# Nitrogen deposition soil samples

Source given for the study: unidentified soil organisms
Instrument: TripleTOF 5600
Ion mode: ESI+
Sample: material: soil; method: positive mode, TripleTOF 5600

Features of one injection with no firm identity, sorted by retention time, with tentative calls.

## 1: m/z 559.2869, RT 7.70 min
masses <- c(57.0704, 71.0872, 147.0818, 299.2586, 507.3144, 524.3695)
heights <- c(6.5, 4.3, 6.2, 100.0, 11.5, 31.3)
ion <- c("C4H9+", NA, "C10H11O+", "C18H35O3+", NA, NA)
-> Tentatively the lipid LPI 15:0 (C24H47O12P, [M+H]+). Confidence 0.63.

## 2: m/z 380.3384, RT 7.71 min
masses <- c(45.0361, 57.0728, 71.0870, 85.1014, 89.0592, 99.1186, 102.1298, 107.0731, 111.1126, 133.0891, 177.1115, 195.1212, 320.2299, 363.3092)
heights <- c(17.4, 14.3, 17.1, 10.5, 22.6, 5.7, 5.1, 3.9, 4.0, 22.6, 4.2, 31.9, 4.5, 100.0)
ion <- c(NA, NA, "C5H11+", "C6H13+", NA, NA, NA, NA, NA, NA, NA, "C8H19O5+ (loss of C12H27N)", NA, "C20H43O5+ (loss of NH3)")
-> [M+NH4]+ of C20H42O5; probably 3,6,9,12-Tetraoxatetracosan-1-ol, CCCCCCCCCCCCOCCOCCOCCOCCO or a near isomer. Confidence 0.86.
Structure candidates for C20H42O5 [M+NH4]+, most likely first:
- 3,6,9,12-Tetraoxatetracosan-1-ol, CCCCCCCCCCCCOCCOCCOCCOCCO: 39%
- 2-[2-[2-[2-(3-methylundecoxy)ethoxy]ethoxy]ethoxy]ethanol, CCCCCCCCC(C)CCOCCOCCOCCOCCO: 6%
- other: 55%

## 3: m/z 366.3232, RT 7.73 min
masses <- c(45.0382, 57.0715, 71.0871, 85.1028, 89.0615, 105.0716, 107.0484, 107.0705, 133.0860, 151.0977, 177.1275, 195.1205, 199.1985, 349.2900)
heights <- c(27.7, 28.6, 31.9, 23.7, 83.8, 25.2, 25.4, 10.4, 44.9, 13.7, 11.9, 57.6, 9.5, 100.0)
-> C19H44NO5+; most likely C19H40O5 as [M+NH4]+. No structure assigned. Some main peaks are unassigned, so the spectrum may be mixed.

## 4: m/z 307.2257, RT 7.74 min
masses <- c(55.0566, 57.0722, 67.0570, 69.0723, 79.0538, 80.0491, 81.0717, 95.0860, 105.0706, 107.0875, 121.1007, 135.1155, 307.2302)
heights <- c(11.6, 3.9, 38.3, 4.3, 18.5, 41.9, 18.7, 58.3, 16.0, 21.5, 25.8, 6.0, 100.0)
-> C19H31O3+; most likely C19H30O3 as [M+H]+. No structure assigned.

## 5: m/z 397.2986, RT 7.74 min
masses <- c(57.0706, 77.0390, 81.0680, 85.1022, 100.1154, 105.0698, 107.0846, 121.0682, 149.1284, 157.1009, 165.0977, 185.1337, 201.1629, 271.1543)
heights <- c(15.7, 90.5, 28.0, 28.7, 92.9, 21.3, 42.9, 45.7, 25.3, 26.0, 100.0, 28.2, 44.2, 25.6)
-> By mass alone: 85.1022 C6H13+, 77.0390 C6H5+, 57.0706 C4H9+.

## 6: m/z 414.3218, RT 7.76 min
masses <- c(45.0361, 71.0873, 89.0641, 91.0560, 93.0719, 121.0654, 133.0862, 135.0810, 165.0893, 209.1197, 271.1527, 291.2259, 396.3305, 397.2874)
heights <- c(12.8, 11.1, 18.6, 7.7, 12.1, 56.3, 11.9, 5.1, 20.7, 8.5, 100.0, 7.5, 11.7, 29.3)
ion <- c(NA, NA, NA, NA, NA, "C8H9O+", NA, "C9H11O+", NA, NA, "C14H23O5+ (loss of C9H21N)", NA, NA, NA)
-> C23H44NO5+; most likely C23H40O5 as [M+NH4]+. No structure assigned. A better scan would help confirm this. Confidence 0.91.
Structure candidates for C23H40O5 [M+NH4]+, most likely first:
- CCCCCCC(C)(C)c1ccc(OCCOCCOCCOCCO)cc1: 31%
- nonoxynol 4, CCCCCCCCCc1ccc(OCCOCCOCCOCCO)cc1: 5%
- other: 64%

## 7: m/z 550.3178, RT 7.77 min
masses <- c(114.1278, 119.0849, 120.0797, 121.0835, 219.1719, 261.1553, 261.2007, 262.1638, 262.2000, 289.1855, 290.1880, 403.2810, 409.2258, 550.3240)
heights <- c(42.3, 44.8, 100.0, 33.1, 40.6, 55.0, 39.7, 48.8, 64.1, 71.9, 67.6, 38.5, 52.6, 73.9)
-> By mass alone: 114.1278 C7H16N+.

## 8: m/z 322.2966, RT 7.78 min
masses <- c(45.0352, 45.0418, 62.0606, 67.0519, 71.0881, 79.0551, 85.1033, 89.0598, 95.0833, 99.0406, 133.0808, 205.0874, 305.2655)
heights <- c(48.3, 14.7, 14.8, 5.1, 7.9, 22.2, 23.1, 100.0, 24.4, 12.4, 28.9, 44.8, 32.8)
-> Best ion formula, uncertain: C17H40NO4+. A better scan would help confirm this. Some main peaks are unassigned, so the spectrum may be mixed.

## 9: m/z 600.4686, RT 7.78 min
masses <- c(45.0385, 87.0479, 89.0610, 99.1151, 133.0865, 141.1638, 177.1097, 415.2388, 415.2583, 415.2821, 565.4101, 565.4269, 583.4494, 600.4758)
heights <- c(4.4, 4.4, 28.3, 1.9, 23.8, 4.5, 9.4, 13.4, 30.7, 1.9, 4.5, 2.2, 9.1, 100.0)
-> By mass alone: 141.1638 C10H21+, 89.0610 C4H9O2+. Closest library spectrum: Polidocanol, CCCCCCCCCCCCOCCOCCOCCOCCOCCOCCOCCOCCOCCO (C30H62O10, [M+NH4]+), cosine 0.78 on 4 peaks; too weak to name it.

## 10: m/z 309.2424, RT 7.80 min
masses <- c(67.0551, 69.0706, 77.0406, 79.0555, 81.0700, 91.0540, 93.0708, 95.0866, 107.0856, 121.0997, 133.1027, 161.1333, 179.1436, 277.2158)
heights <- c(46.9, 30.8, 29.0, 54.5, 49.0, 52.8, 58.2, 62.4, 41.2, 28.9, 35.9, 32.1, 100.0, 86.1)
ion <- c("C5H7+", "C5H9+", NA, "C6H7+", "C6H9+", "C7H7+", "C7H9+", "C7H11+", "C8H11+", NA, "C10H13+ (loss of C9H20O3)", "C12H17+ (loss of C7H16O3)", "C12H19O+ (loss of C7H14O2)", "C18H29O2+ (loss of CH4O)")
-> Tentatively the lipid FA 18:3;O methyl ester (C19H32O3, [M+H]+). Confidence 0.63.

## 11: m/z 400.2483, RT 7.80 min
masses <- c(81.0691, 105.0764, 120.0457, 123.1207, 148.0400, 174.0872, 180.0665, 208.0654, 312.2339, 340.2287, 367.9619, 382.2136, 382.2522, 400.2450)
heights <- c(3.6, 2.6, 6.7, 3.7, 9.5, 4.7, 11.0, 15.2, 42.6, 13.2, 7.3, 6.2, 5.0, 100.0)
ion <- c("C6H9+", NA, "C7H6NO+", NA, "C8H6NO2+", NA, "C9H10NO3+", NA, "C21H30NO+ (loss of C3H4O3)", "C22H30NO2+ (loss of C2H4O2)", NA, NA, NA, "C24H34NO4+ precursor")
-> Best ion formula, uncertain: C24H34NO4+. Confidence 0.57.

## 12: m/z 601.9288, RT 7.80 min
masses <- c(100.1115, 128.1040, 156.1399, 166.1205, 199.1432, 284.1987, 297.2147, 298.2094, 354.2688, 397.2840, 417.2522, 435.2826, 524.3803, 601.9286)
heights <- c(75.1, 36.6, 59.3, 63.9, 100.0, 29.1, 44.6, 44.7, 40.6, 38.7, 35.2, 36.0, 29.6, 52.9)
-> By mass alone: 156.1399 C9H18NO+, 100.1115 C6H14N+.

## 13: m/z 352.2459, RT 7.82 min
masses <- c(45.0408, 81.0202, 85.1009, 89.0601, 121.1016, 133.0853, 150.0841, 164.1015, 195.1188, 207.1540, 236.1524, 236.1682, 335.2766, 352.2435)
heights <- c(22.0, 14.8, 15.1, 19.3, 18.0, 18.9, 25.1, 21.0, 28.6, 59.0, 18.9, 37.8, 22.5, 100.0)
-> Best ion formula, uncertain: C18H35NNaO4+. A better scan would help confirm this.

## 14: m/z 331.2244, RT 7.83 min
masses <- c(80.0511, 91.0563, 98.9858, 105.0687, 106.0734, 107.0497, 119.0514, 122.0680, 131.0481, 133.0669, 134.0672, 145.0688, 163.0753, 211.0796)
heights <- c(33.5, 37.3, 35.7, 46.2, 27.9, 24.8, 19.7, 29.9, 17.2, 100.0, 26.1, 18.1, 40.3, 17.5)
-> By mass alone: 80.0511 C5H6N+.

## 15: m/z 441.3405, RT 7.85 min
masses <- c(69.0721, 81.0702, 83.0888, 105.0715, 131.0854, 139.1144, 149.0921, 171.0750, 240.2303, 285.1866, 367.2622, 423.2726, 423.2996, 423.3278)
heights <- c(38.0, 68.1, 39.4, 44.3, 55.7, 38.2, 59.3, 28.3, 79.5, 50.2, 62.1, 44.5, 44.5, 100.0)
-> Losses from the precursor: H2O to 423.3278. By mass alone: 81.0702 C6H9+.

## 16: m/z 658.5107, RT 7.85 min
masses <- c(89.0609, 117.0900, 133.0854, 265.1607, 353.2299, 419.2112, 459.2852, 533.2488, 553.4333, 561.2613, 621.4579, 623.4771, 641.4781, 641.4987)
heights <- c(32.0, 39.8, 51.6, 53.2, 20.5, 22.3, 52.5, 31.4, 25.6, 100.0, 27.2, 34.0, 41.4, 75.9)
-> The ion is C33H72NO11+. A better scan would help confirm this.

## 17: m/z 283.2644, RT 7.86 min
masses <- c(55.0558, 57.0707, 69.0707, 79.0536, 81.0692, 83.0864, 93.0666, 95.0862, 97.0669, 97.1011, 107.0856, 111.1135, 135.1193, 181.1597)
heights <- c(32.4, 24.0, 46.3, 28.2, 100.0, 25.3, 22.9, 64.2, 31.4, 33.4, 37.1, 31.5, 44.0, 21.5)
ion <- c("C4H7+", "C4H9+", "C5H9+", "C6H7+", "C6H9+", "C6H11+", NA, "C7H11+ (loss of C11H24O2)", NA, "C7H13+ (loss of C11H22O2)", "C8H11+ (loss of C10H24O2)", NA, NA, "C12H21O+ (loss of C6H14O)")
-> C18H35O2+; most likely C18H34O2 as [M+H]+. No structure assigned. Likely class: Fatty Acyls. Confidence 0.77.

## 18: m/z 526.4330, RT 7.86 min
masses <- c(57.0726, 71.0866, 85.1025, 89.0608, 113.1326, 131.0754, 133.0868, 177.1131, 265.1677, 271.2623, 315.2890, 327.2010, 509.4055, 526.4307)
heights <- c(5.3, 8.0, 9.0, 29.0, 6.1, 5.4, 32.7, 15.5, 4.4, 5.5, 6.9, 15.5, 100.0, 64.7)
ion <- c(NA, "C5H11+", "C6H13+", NA, "C8H17+", NA, NA, NA, NA, "C17H35O2+", NA, "C14H31O8+ (loss of C13H29N)", "C27H57O8+ (loss of NH3)", "C27H60NO8+ precursor")
-> C27H60NO8+; most likely C27H56O8 as [M+NH4]+. No structure assigned. Likely class: Organooxygen compounds. Confidence 0.88.
Structure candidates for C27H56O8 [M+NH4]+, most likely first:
- CCCCCCCCCCCCCOCCOCCOCCOCCOCCOCCOCCO: 22%
- CC(C)CCCCCCCCCCOCCOCCOCCOCCOCCOCCOCCO: 16%
- other: 62%

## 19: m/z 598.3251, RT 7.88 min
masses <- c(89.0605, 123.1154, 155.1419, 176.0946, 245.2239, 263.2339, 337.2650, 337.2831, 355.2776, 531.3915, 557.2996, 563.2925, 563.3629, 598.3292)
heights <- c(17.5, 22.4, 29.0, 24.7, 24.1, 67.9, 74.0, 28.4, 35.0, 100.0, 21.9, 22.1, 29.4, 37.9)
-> Losses from the precursor: H2O + NH3 to 563.2925. By mass alone: 89.0605 C4H9O2+.

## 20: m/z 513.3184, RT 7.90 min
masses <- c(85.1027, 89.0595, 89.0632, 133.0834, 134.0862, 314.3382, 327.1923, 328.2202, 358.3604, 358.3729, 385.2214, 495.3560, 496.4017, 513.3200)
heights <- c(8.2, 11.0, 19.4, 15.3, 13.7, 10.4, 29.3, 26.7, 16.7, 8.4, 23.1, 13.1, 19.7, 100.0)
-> By mass alone: 89.0595 C4H9O2+, 85.1027 C6H13+.

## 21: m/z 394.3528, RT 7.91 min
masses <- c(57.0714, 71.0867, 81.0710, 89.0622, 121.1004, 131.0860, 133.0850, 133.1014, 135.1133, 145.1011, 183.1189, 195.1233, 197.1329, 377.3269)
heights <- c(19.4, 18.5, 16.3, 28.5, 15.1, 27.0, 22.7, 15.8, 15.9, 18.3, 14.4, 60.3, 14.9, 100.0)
ion <- c("C4H9+", "C5H11+", "C6H9+", NA, "C9H13+", "C10H11+", NA, "C10H13+", NA, "C11H13+", NA, "C8H19O5+ (loss of C13H29N)", NA, "C21H45O5+ (loss of NH3)")
-> Best ion formula, uncertain: C21H48NO5+. Confidence 0.57.
Structure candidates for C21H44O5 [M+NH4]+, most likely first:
- 2-[2-[2-(2-tridecoxyethoxy)ethoxy]ethoxy]ethanol, CCCCCCCCCCCCCOCCOCCOCCOCCO: 38%
- other: 62%

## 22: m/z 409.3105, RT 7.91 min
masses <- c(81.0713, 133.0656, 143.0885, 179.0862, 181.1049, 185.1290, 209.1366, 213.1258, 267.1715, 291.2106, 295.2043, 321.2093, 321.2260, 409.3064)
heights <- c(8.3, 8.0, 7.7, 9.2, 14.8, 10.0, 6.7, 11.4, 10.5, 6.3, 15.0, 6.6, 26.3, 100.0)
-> The ion is C28H41O2+. A better scan would help confirm this.

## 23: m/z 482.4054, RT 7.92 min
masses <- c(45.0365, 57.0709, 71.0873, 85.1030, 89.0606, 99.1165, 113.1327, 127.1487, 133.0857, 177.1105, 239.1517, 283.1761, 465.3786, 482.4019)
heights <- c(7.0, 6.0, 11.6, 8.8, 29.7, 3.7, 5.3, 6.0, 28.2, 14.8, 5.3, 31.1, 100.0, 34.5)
ion <- c(NA, "C4H9+", NA, NA, NA, NA, "C8H17+", "C9H19+", NA, NA, NA, "C12H27O7+ (loss of C13H29N)", "C25H53O7+ (loss of NH3)", "C25H56NO7+ precursor")
-> C25H56NO7+; most likely C25H52O7 as [M+NH4]+. No structure assigned. Likely class: Organooxygen compounds. Confidence 0.87.
Structure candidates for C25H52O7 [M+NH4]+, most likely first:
- CCCCCCCCCCCCCOCCOCCOCCOCCOCCOCCO: 33%
- CC(C)CCCCCCCCCCOCCOCCOCCOCCOCCOCCO: 15%
- other: 52%

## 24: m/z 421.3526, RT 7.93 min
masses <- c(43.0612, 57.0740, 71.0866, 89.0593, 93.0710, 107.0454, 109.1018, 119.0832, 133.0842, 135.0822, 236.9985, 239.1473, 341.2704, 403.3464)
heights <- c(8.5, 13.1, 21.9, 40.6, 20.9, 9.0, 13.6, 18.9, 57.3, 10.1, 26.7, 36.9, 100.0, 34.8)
ion <- c(NA, NA, "C5H11+", NA, "C7H9+", NA, "C8H13+", NA, NA, "C9H11O+", NA, "C10H23O6+ (loss of C13H26)", "C20H37O4+ (loss of C3H12O2)", NA)
-> C23H49O6+; most likely C23H48O6 as [M+H]+. No structure assigned. Confidence 0.74.
Structure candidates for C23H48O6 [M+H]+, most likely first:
- 2-[2-[2-[2-(2-tridecoxyethoxy)ethoxy]ethoxy]ethoxy]ethanol, CCCCCCCCCCCCCOCCOCCOCCOCCOCCO: 34%
- CCCCCCCOCCOCCOCCOCCOCCOCCCCCC: 6%
- CCCCCCCCOCCOCCOCCOCCOCCOCCCCC: 6%
- CCCCCCCCC(CCCC)OCCOCCOCCOCCOCCO: 3%
- other: 51%

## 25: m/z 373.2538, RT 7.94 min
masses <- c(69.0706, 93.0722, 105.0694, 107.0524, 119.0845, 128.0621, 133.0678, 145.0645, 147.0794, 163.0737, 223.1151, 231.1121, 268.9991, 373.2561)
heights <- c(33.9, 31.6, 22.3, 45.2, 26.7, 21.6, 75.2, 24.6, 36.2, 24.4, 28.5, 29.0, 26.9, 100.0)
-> By mass alone: 69.0706 C5H9+.

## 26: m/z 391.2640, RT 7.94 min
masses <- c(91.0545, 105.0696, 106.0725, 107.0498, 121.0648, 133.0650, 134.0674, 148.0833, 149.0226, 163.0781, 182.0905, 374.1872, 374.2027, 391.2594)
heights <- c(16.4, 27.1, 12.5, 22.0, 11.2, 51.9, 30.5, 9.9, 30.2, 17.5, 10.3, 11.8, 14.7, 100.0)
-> By mass alone: 91.0545 C7H7+.

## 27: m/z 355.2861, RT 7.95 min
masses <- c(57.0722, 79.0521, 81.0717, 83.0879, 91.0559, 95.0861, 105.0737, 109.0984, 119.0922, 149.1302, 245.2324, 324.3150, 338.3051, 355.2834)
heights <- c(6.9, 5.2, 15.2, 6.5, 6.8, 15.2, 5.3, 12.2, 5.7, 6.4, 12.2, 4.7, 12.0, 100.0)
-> C21H39O4+; most likely C21H38O4 as [M+H]+. No structure assigned.

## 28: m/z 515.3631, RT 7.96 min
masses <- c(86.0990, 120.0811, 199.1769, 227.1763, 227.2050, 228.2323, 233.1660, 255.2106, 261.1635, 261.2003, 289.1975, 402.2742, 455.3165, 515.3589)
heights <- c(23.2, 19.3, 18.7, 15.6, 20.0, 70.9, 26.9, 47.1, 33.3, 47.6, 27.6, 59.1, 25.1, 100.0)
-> By mass alone: 120.0811 C8H10N+.

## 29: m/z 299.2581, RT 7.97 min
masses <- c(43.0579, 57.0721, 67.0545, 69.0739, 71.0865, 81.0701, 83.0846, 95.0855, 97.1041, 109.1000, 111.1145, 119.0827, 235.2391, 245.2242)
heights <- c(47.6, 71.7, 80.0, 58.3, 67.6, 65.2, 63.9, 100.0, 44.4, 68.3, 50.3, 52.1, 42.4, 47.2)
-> The ion is C18H35O3+. A better scan would help confirm this. Some main peaks are unassigned, so the spectrum may be mixed.
